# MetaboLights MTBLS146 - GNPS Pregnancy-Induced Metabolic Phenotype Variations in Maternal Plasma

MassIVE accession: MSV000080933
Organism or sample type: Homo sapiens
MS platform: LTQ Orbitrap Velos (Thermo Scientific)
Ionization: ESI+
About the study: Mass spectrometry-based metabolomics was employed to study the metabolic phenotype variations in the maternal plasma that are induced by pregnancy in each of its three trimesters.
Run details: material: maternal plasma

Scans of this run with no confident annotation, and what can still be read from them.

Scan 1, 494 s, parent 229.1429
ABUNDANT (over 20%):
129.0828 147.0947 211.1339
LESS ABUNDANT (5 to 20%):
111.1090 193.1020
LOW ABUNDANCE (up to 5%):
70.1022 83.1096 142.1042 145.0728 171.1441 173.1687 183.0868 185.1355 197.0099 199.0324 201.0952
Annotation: Tentative composition C12H21O4+. A better scan would help confirm this.
Peak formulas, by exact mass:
  m/z 211.1339 C12H19O3+ (loss of H2O)

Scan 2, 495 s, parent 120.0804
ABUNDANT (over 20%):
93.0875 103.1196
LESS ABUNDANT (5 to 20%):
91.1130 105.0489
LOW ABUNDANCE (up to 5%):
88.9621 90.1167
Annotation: Tentative composition C8H10N+. A better scan would help confirm this. Some main peaks are unassigned, so the spectrum may be mixed.

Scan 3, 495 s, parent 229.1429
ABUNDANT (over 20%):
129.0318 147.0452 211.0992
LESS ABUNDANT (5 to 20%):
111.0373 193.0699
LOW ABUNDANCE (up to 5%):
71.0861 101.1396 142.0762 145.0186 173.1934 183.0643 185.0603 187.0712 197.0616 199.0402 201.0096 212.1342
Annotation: Tentative composition C12H21O4+. A better scan would help confirm this. Some main peaks are unassigned, so the spectrum may be mixed.
